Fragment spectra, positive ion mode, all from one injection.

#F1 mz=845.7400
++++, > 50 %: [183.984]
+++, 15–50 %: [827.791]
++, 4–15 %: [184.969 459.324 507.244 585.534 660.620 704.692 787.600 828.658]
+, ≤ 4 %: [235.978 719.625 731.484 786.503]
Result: Tentative composition C49H102N2O6P+. Much of the strong signal is not assigned to this ion. Retention time: 63.4 min.

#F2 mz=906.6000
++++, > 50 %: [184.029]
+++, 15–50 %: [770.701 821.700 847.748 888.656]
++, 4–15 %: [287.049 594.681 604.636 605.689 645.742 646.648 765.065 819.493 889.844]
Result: Tentative composition C47H89NO13P+. Retention time: 62.5 min.

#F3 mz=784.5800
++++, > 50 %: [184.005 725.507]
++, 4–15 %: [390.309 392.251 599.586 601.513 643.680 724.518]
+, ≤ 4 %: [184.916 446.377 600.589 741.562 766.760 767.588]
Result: Composition C44H83NO8P+; not identified further. Retention time: 63.1 min.

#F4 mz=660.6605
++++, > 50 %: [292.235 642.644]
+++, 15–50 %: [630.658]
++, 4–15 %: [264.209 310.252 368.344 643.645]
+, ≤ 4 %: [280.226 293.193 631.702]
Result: Tentative composition C44H86NO2+. A better scan would help confirm this. Retention time: 63.2 min.

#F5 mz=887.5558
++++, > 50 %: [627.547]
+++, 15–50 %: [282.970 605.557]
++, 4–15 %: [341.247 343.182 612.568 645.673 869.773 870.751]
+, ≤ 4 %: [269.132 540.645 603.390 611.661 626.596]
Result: Composition C45H85NaO13P+; not identified further. A better scan would help confirm this. Retention time: 62.3 min.

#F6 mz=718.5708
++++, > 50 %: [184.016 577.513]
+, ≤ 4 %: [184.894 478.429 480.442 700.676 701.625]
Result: Tentative composition C40H81NO7P+. A better scan would help confirm this. Retention time: 63.2 min.

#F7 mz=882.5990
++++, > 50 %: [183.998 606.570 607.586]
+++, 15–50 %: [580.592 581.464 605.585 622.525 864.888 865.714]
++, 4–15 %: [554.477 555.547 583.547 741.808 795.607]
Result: Tentative composition C45H89NO13P+. Likely class: Glycerophospholipids. Another ion of the same compound would help confirm this. Retention time: 63.7 min.
Annotated peaks: m/z 555.547 C39H71O+ | m/z 581.464 C35H66O4P+ | m/z 795.607 C43H88O10P+ (C2HNO3 lost)

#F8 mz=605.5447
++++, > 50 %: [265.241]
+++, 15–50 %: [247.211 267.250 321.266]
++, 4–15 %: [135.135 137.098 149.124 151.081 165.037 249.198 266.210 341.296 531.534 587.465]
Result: Composition C39H73O4+; not identified further. A better scan would help confirm this. Retention time: 62.4 min.

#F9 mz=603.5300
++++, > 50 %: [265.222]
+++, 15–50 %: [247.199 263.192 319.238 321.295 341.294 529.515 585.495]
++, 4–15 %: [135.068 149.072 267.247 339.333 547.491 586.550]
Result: Tentative composition C39H71O4+. A better scan would help confirm this. Retention time: 61.5 min.

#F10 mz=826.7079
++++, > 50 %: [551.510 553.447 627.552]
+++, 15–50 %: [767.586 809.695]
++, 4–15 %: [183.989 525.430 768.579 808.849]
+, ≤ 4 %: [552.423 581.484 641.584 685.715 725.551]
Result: Tentative composition C49H96NO8+. A better scan would help confirm this. Retention time: 62.1 min.

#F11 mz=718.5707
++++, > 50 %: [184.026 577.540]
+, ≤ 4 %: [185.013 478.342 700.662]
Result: Tentative composition C40H81NO7P+. A better scan would help confirm this. Retention time: 62.1 min.

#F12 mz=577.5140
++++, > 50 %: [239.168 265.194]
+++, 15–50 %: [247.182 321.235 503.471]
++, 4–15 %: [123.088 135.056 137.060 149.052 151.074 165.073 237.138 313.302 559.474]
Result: Tentative composition C37H69O4+. A better scan would help confirm this. Retention time: 62.9 min.

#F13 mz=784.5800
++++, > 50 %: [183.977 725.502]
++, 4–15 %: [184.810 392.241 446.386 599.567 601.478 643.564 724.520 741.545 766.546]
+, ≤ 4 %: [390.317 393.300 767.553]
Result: A weak lead: PC 36:3, C44H82NO8P, [M+H]+. A better scan would help confirm this. Retention time: 61.9 min.
Annotated peaks: m/z 392.241 C22H34NO5+ | m/z 601.478 C38H65O5+ (C6H18NO3P lost) | m/z 643.564 C42H75O4+ (C2H8NO4P lost) | m/z 724.520 C41H75NO7P+ (C3H8O lost)

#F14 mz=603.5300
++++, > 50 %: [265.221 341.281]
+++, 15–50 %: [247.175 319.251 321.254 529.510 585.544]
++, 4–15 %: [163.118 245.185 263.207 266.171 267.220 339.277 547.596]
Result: Composition C39H71O4+; not identified further. A better scan would help confirm this. Retention time: 63.3 min.

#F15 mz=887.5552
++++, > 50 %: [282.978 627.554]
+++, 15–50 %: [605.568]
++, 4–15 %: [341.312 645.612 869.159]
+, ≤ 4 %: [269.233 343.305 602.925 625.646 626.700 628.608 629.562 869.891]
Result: Tentative composition C47H84O13P+. A better scan would help confirm this. Retention time: 63.4 min.

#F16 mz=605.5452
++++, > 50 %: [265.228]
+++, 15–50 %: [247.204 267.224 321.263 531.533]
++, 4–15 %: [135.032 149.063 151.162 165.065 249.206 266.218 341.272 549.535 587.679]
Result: Composition C39H73O4+; not identified further. A better scan would help confirm this. Retention time: 63.5 min.

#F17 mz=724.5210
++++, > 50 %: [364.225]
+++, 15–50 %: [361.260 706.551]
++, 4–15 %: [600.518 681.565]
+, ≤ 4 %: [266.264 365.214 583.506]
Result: Tentative composition C41H75NO7P+. Likely class: Glycerophospholipids. A better scan would help confirm this. Retention time: 63.1 min.
Annotated peaks: m/z 364.225 C24H30NO2+

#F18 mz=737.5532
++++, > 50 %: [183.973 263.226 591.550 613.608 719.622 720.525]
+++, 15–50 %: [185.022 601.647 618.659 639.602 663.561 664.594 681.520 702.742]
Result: Tentative composition C42H78N2O6P+. A better scan would help confirm this. Retention time: 62.6 min.

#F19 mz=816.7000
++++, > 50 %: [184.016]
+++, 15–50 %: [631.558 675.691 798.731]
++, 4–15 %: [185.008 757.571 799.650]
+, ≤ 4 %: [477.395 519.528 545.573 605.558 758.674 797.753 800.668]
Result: Tentative composition C51H94NO6+. Retention time: 63.0 min.

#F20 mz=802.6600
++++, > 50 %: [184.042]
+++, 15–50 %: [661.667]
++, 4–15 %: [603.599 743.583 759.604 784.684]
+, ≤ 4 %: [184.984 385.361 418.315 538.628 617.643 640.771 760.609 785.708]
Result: Probably PC O-38:1, C46H92NO7P, as [M+H]+. A better scan would help confirm this. Retention time: 62.1 min.

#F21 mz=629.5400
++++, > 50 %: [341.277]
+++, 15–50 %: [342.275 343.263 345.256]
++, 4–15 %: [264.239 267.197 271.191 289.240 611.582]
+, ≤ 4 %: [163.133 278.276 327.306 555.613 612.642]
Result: Formula candidates: C36H73N2O6+, score 0.13. Retention time: 62.0 min.

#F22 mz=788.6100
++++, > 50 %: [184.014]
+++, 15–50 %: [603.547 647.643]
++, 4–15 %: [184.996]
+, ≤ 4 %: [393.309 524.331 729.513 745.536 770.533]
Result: Ion C44H87NO8P+, likely [M+H]+ of C44H86NO8P; structure open. Likely class: Glycerophospholipids. A better scan would help confirm this. Retention time: 61.7 min.
Annotated peaks: m/z 184.014 C7H7NO3P+ | m/z 603.547 C43H71O+ (CH16NO7P lost)

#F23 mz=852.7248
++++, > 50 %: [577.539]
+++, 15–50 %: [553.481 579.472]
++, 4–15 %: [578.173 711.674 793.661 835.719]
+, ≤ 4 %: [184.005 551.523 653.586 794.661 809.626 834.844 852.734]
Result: Tentative composition C51H98NO8+. A better scan would help confirm this. Retention time: 61.8 min.
Annotated peaks: m/z 553.481 C34H65O5+ | m/z 835.719 C51H97NO7+•

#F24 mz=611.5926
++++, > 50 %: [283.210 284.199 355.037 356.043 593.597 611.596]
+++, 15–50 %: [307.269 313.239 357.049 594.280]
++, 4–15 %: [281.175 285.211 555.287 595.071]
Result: Tentative composition C39H79O4+. A better scan would help confirm this. Much of the strong signal is not assigned to this ion. Retention time: 62.5 min.

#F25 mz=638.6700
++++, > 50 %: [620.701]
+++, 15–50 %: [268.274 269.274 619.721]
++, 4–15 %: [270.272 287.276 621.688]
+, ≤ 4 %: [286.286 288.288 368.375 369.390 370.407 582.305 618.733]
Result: Likely inorganic or metal-containing ion. A better scan would help confirm this. Retention time: 63.0 min.

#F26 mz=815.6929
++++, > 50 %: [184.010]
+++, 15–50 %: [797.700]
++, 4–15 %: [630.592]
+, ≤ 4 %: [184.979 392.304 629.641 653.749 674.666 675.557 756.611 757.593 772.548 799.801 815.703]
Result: Tentative composition C47H96N2O6P+. A better scan would help confirm this. Retention time: 61.7 min.

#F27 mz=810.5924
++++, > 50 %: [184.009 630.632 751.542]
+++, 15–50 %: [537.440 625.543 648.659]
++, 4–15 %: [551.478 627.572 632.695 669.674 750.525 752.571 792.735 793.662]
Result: Tentative composition C46H85NO8P+. A better scan would help confirm this. Retention time: 61.5 min.

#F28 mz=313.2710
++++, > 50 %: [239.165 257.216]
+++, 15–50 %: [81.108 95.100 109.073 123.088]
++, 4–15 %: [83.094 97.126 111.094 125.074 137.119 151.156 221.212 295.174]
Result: Composition C19H37O3+; not identified further. A better scan would help confirm this. Much of the strong signal is not assigned to this ion. Retention time: 62.7 min.

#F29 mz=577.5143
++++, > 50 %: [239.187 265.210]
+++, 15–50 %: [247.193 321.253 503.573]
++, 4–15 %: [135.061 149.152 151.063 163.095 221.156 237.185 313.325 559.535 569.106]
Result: Tentative composition C37H69O4+. A better scan would help confirm this. Retention time: 61.7 min.

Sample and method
Source: Homo sapiens
Mass spectrometer: LTQ Orbitrap Velos
Preparation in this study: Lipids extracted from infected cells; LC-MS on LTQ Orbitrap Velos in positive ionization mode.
Dose: MOI 5
Strain: 2B4
Time: 0 h post-infection
Treatment: icSARS-CoV delta ORF6 mutant infection
Method: lipidomics, positive ionization, LTQ Orbitrap Velos
Material: cells
Data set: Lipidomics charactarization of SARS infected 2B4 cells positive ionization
Tags: proteomics
MassIVE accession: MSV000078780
